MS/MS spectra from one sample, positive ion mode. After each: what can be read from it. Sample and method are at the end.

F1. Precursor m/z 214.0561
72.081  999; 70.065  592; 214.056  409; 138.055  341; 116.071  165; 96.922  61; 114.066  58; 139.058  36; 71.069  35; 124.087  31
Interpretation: Low-mass fragments fit 114.066 C4H8N3O+. No formula scored well. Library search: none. Retention time: 16 s.

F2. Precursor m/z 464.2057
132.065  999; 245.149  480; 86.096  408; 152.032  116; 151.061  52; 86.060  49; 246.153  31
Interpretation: Low-mass fragments fit 151.061 C6H7N4O+, 132.065 C5H10NO3+, 86.096 C5H12N+. Often a marker: 86.096 (leucine or isoleucine immonium); isomers are possible. Ranked ion formulas (unconfirmed): C19H34N3O8S+, score 0.40. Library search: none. Retention time: 25 s.

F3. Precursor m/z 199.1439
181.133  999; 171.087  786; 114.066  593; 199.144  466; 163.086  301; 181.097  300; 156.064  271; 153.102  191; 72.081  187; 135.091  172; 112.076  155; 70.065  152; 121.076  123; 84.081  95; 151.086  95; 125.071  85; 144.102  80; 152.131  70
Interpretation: Tentative composition C10H19N2O2+. This ion alone may not settle the call. Retention time: 26 s.

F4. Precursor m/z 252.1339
109.076  999 = C6H9N2+; 150.103  744 = C8H12N3+; 137.046  622; 208.144  523 = C11H18N3O+ (loss of CO2); 112.076  160 = C6H10NO+; 166.134  144 = C9H16N3+ (loss of C3H2O3); 120.081  123 = C8H10N+; 97.076  111 = C5H9N2+; 151.087  98 = C8H11N2O+; 96.068  90; 138.050  79; 95.060  71 = C5H7N2+; 252.132  71 = precursor; 193.097  69 = C10H13N2O2+ (loss of C2H5NO); 83.060  65 = C4H7N2+; 114.066  58 = C4H8N3O+; 100.076  43 = C5H10NO+; 136.076  41 = C8H10NO+
Interpretation: Tentative composition C12H18N3O3+. This ion alone may not settle the call. Estimated probability 0.78. Retention time: 33 s.

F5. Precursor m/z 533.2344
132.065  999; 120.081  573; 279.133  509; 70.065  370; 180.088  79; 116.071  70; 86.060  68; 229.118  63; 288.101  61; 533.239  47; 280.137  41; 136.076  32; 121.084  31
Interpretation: Low-mass fragments fit 132.065 C5H10NO3+, 120.081 C8H10N+, 116.071 C5H10NO2+, 86.060 C4H8NO+, 70.065 C4H8N+. Often a marker: 120.081 (phenylalanine immonium), 70.065 (proline immonium); isomers are possible. No formula scored well. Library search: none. Retention time: 35 s.

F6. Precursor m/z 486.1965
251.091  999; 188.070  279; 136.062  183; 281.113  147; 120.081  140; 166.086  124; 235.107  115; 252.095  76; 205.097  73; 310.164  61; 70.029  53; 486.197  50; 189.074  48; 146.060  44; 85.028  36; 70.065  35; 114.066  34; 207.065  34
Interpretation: Low-mass fragments fit 136.062 C5H6N5+, 120.081 C8H10N+, 70.029 C3H4NO+. Often a marker: 136.062 (protonated adenine); isomers are possible. No formula scored well. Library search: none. Retention time: 57 s.

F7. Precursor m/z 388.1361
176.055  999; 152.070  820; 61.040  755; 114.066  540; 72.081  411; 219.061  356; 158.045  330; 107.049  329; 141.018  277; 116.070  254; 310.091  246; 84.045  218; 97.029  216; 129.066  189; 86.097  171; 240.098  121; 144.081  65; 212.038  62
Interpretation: Low-mass fragments fit 158.045 C6H8NO4+, 152.070 C8H10NO2+, 144.081 C10H10N+, 141.018 C6H5O4+, 129.066 C5H9N2O2+, 116.070 C5H10NO2+, 114.066 C4H8N3O+, 107.049 C7H7O+, 97.029 C5H5O2+, 86.097 C5H12N+, 84.045 C4H6NO+, 72.081 C4H10N+. Often a marker: 86.097 (leucine or isoleucine immonium), 84.045 (glutamate or glutamine fragment); isomers are possible. No formula scored well. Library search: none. Retention time: 59 s.

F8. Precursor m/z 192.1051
128.107  999 = C7H14NO+ (loss of CH4OS); 75.027  196 = C3H7S+; 108.048  105 = C3H10NOS+ (loss of C5H8O); 144.066  83; 57.070  42 = C4H9+; 90.037  42 = C3H8NS+; 146.060  40; 129.110  38; 85.065  33; 126.055  31
Interpretation: C8H18NO2S+; most likely C8H17NO2S as [M+H]+. No structure assigned. Estimated probability 0.70. Retention time: 60 s.

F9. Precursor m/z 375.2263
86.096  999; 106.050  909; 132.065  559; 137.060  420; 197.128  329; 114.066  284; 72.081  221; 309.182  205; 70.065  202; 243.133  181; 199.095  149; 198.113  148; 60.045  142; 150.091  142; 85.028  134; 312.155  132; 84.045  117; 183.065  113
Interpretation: Low-mass fragments fit 150.091 C9H12NO+, 132.065 C5H10NO3+, 114.066 C4H8N3O+, 106.050 C3H8NO3+, 86.096 C5H12N+, 85.028 C4H5O2+, 84.045 C4H6NO+, 72.081 C4H10N+, 70.065 C4H8N+, 60.045 C2H6NO+. Often a marker: 86.096 (leucine or isoleucine immonium), 70.065 (proline immonium); isomers are possible. Ranked ion formulas (unconfirmed): C21H31N2O4+, score 0.17. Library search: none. Retention time: 65 s.

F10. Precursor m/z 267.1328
120.081  999 = C8H10N+; 136.076  318 = C8H10NO+; 207.113  238 = C11H15N2O2+ (loss of C2H4O2); 165.055  131 = C9H9O3+; 100.076  130 = C5H10NO+; 182.081  105 = C9H12NO3+ (loss of C4H7NO); 163.123  100 = C10H15N2+; 222.112  94 = C12H16NO3+ (loss of CH3NO); 95.060  94 = C5H7N2+; 267.134  87 = precursor; 222.197  73; 208.116  59; 166.050  58 = C8H8NO3+; 121.084  51; 130.050  48 = C5H8NO3+; 248.129  46; 61.040  44; 110.060  44 = C6H8NO+
Interpretation: Tentative composition C13H19N2O4+. Estimated probability 0.65. Retention time: 67 s.

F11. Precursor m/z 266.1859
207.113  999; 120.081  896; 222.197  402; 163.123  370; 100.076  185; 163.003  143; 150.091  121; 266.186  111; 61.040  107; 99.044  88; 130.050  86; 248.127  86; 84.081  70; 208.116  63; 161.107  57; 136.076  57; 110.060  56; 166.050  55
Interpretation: Mass differences fit CO2 to 222.197, C3H9N to 207.113. Low-mass fragments fit 163.123 C10H15N2+, 161.107 C10H13N2+, 150.091 C9H12NO+, 136.076 C8H10NO+, 120.081 C8H10N+, 110.060 C6H8NO+, 100.076 C5H10NO+, 99.044 C5H7O2+, 84.081 C5H10N+. Often a marker: 120.081 (phenylalanine immonium); isomers are possible. Ranked ion formulas (unconfirmed): C14H24N3O2+, score 0.42. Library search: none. Retention time: 74 s.

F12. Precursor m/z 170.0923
170.093  999 = precursor; 124.076  950; 109.076  756 = C6H9N2+ (loss of CH3NO2); 96.068  536; 124.087  501 = C6H10N3+ (loss of CH2O2); 95.013  471 = C5H3O2+ (loss of C2H9N3); 100.076  329 = C5H10NO+ (loss of C2H2N2O); 126.102  299 = C6H12N3+ (loss of CO2); 124.039  197 = C6H6NO2+ (loss of CH6N2); 152.071  182; 97.076  177 = C5H9N2+ (loss of C2H3NO2); 95.049  175 = C6H7O+ (loss of CH5N3O); 125.071  139 = C6H9N2O+ (loss of CH3NO); 107.085  118; 111.044  118 = C6H7O2+ (loss of CH5N3); 96.081  114 = C6H10N+ (loss of CH2N2O2); 135.080  109; 93.070  108
Interpretation: C7H12N3O2+; most likely C7H11N3O2 as [M+H]+. No structure assigned. Estimated probability 0.96. Retention time: 75 s.
Chance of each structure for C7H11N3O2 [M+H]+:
3-methylhistidine, Cn1cncc1CC(N)C(=O)O 28%
1-Methyl-L-histidine, Cn1cnc(CC(N)C(=O)O)c1 11%
not listed 61%

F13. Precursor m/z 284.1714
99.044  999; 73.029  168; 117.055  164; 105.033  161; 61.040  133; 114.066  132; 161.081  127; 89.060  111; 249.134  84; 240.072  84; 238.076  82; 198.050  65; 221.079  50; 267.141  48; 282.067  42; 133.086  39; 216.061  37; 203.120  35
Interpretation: Ranked ion formulas (unconfirmed): C12H22N5O3+, score 0.78. If right, neutral C12H21N5O3, [M+H]+. Assuming C12H22N5O3+: fragments: 249.134 C12H17N4O2+, 117.055 C5H9O3+, 114.066 C4H8N3O+, 105.033 C7H5O+, 99.044 C5H7O2+, 73.029 C3H5O2+. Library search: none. Retention time: 80 s.

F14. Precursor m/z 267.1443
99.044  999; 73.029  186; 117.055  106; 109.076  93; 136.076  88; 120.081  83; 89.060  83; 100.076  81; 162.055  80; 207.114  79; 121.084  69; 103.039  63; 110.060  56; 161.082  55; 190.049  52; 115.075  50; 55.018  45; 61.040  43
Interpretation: Low-mass fragments fit 136.076 C8H10NO+, 120.081 C8H10N+, 117.055 C5H9O3+, 110.060 C6H8NO+, 109.076 C6H9N2+, 103.039 C4H7O3+, 100.076 C5H10NO+, 89.060 C4H9O2+, 73.029 C3H5O2+. Ranked ion formulas (unconfirmed): C12H19N4O3+, score 0.24. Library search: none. Retention time: 80 s.

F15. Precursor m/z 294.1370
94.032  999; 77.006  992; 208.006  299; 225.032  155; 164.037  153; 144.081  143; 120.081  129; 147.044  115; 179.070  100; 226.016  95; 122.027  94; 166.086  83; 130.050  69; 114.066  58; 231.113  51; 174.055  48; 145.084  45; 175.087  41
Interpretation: Low-mass fragments fit 144.081 C10H10N+, 130.050 C5H8NO3+, 120.081 C8H10N+, 114.066 C4H8N3O+. Ranked ion formulas (unconfirmed): C12H24NO5S+, score 0.11. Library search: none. Retention time: 88 s.

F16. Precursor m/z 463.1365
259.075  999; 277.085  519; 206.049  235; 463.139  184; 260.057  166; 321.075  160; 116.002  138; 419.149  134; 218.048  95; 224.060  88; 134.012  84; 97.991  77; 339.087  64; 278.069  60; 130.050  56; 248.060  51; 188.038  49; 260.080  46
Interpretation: Mass differences fit C8H13NO5 to 260.057. Low-mass fragments fit 130.050 C5H8NO3+. No formula scored well. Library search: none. Retention time: 95 s.

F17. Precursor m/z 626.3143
286.140  999; 189.087  719 = C7H13N2O4+; 171.076  590 = C7H11N2O3+; 70.065  502 = C4H8N+; 456.208  496 = C19H30N5O8+; 86.060  448 = C4H8NO+; 265.116  270; 127.087  119 = C6H11N2O+; 155.081  113 = C7H11N2O2+; 143.081  91 = C6H11N2O2+; 268.129  78; 197.225  73 = C14H29+; 395.766  71; 123.110  66; 272.907  65; 62.931  62; 297.793  62
Interpretation: C27H44N7O10+; most likely C27H43N7O10 as [M+H]+. No structure assigned. Likely class: Polypeptides. Estimated probability 0.82. Retention time: 107 s.

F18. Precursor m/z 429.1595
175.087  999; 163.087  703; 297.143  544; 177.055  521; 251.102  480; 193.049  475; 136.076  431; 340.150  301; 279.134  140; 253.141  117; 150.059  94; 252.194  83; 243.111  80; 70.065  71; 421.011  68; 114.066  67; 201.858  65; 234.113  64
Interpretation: Low-mass fragments fit 136.076 C8H10NO+, 114.066 C4H8N3O+, 70.065 C4H8N+. Often a marker: 136.076 (tyrosine immonium); isomers are possible. No formula scored well. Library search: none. Retention time: 113 s.

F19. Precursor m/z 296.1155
250.110  999 = C10H20NO4S+ (loss of CH2O2); 126.022  967 = C2H8NO3S+; 97.101  791 = C7H13+; 61.040  394; 278.105  231 = C11H20NO5S+ (loss of H2O); 55.055  202 = C4H7+; 125.096  197 = C8H13O+; 114.066  147; 217.107  105 = C10H17O5+ (loss of CH5NOS); 120.081  102 = C8H10N+; 143.070  88 = C7H11O3+; 69.070  76 = C5H9+; 166.086  76 = C9H12NO2+; 140.070  73 = C7H10NO2+; 130.049  70 = C5H8NO3+; 130.086  66 = C6H12NO2+; 88.039  64 = C3H6NO2+; 113.071  62
Interpretation: C11H22NO6S+; most likely C11H21NO6S as [M+H]+. No structure assigned. Likely class: Fatty Acyls. Estimated probability 0.81. Retention time: 115 s.
Chance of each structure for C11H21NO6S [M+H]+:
azelaoyltaurine, O=C(O)CCCCCCCC(=O)NCCS(=O)(=O)O 17%
CCCCCC(CC(=O)O)C(=O)NCCS(=O)(=O)O (in silico) 8%
not listed 75%

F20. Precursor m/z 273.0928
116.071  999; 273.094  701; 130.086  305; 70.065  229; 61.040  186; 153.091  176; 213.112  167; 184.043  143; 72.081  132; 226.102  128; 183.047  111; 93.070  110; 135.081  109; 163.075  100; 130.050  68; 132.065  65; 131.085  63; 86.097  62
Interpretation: Low-mass fragments fit 131.085 C10H11+, 93.070 C7H9+, 72.081 C4H10N+, 70.065 C4H8N+. Often a marker: 70.065 (proline immonium); isomers are possible. No formula scored well. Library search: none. Retention time: 116 s.

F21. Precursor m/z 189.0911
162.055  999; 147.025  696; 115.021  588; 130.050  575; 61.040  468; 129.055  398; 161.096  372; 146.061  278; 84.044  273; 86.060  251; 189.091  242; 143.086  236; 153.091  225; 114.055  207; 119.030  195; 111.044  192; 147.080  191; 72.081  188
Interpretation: Mass differences fit CO to 161.096, C2H2O to 147.080, CH2O2 to 143.086, C6H6 to 111.044. Low-mass fragments fit 143.086 C11H11+, 111.044 C6H7O2+, 72.081 C4H10N+. No formula scored well. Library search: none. Retention time: 120 s.

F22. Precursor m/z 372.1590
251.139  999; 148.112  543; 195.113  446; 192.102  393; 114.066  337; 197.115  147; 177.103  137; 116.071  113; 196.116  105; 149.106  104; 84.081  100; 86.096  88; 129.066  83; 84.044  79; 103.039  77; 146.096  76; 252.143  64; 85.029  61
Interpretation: Low-mass fragments fit 148.112 C10H14N+, 146.096 C10H12N+, 129.066 C5H9N2O2+, 116.071 C5H10NO2+, 114.066 C4H8N3O+, 103.039 C4H7O3+, 86.096 C5H12N+, 85.029 C4H5O2+, 84.081 C5H10N+, 84.044 C4H6NO+. No formula scored well. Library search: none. Retention time: 121 s.

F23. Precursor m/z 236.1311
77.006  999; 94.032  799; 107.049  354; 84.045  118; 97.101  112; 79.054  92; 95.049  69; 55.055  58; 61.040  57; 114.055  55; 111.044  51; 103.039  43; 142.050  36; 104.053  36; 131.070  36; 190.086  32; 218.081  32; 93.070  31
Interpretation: Ranked ion formulas (unconfirmed): C10H22NO3S+, score 0.88. If right, neutral C10H21NO3S, [M+H]+. Assuming C10H22NO3S+: peaks explained: 114.055 C5H8NO2+, 111.044 C6H7O2+, 107.049 C7H7O+, 103.039 C4H7O3+, 97.101 C7H13+, 95.049 C6H7O+, 94.032 C2H8NOS+, 84.045 C4H6NO+, 79.054 C6H7+, 77.006 C2H5OS+, 55.055 C4H7+. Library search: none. Retention time: 137 s.

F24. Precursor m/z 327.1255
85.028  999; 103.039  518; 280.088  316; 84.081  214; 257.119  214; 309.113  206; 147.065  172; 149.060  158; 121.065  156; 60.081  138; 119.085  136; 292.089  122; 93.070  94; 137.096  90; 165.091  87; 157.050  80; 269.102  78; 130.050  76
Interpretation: Mass differences fit H2O + NH3 to 292.089. Low-mass fragments fit 157.050 C7H9O4+, 147.065 C6H11O4+, 137.096 C9H13O+, 130.050 C5H8NO3+, 121.065 C8H9O+, 119.085 C9H11+, 103.039 C4H7O3+, 93.070 C7H9+, 85.028 C4H5O2+, 84.081 C5H10N+, 60.081 C3H10N+. Often a marker: 85.028 (the acylcarnitine marker), 84.081 (lysine or pipecolate immonium); isomers are possible. No formula scored well. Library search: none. Retention time: 145 s.

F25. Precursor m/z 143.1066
97.101  999 = C7H13+ (loss of CH2O2); 55.055  914 = C4H7+ (loss of C4H8O2); 98.096  332; 98.060  295; 69.070  205 = C5H9+ (loss of C3H6O2); 83.086  86 = C6H11+ (loss of C2H4O2); 79.018  79; 143.107  67 = precursor; 73.065  64 = C4H9O+ (loss of C4H6O); 126.091  57; 84.960  52; 125.096  51 = C8H13O+ (loss of H2O); 88.023  49; 69.034  46 = C4H5O+ (loss of C4H10O); 84.044  42; 70.065  40; 125.023  31
Interpretation: C8H15O2+; most likely C8H14O2 as [M+H]+. No structure assigned. Estimated probability 0.89. Retention time: 154 s.
Chance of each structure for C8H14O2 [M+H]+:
CCCC1CCCC(=O)O1 13%
gamma-Octanolactone, CCCCC1CCC(=O)O1 13%
6,6-dimethyloxepan-2-one, CC1(C)CCCC(=O)OC1 3%
not listed 71%

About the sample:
Organism or sample type: Homo sapiens
MS platform: Q Exactive
Preparation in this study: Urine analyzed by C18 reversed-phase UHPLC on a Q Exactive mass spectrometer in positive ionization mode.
Run details: method: C18 RP-UHPLC positive mode, Q Exactive; clinical group: type 1 diabetes; material: urine
Title: SEED Grants - - Urine
